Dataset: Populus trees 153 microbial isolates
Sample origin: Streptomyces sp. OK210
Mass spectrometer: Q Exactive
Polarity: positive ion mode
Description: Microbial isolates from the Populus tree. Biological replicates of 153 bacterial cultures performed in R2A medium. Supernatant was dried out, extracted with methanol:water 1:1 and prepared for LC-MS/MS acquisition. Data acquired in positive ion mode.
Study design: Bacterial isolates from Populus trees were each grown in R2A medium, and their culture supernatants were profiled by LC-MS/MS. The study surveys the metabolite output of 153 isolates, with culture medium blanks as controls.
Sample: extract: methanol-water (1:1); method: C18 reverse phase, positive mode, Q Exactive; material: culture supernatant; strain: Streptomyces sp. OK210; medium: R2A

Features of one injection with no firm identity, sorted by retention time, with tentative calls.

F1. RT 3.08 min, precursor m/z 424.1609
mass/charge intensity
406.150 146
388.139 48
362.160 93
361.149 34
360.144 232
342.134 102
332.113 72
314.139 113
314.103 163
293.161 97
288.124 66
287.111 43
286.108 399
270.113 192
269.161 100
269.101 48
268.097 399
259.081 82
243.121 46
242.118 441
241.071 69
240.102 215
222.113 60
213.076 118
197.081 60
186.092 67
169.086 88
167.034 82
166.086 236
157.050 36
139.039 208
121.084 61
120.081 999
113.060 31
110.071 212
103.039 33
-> Likely formula C20H25NO9 ([M+H]+, ion C20H26NO9+). Likely class: Carboxylic acids and derivatives. Estimated probability 0.90.
Peaks:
139.039 C7H7O3+
166.086 C9H12NO2+
167.034 C8H7O4+
169.086 C9H13O3+
186.092 C12H12NO+
197.081 C10H13O4+
213.076 C10H13O5+
222.113 C12H16NO3+
240.102 C15H14NO2+
241.071 C11H13O6+
242.118 C15H16NO2+
259.081 C11H15O7+
270.113 C16H16NO3+
286.108 C16H16NO4+
288.124 C16H18NO4+
314.103 C17H16NO5+
314.139 C18H20NO4+
332.113 C17H18NO6+ (loss of C3H8O3)
342.134 C19H20NO5+ (loss of CH6O4)
360.144 C19H22NO6+ (loss of CH2O2 + H2O)
362.160 C19H24NO6+ (loss of CH2O3)
388.139 C20H22NO7+ (loss of 2 H2O)
406.150 C20H24NO8+ (loss of H2O)

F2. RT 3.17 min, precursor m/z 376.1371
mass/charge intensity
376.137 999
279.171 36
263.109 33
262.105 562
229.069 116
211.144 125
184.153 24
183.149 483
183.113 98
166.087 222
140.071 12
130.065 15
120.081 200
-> Likely formula C17H23NO7 ([M+Na]+, ion C17H23NNaO7+). Likely class: Carboxylic acids and derivatives. A better scan would help confirm this. Estimated probability 0.82.
Peaks:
166.087 C9H12NO2+
229.069 C8H14NaO6+
262.105 C12H17NNaO4+
376.137 precursor

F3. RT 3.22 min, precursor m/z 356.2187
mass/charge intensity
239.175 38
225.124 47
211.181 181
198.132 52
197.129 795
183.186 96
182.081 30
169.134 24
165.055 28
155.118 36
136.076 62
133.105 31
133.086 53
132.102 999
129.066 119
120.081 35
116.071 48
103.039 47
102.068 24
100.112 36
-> Likely formula C17H29N3O5 ([M+H]+, ion C17H30N3O5+). A better scan would help confirm this. Estimated probability 0.77.
Peaks:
103.039 C4H7O3+
116.071 C5H10NO2+
129.066 C5H9N2O2+
132.102 C6H14NO2+
136.076 C8H10NO+
183.186 C11H23N2+
197.129 C10H17N2O2+
211.181 C12H23N2O+
225.124 C11H17N2O3+
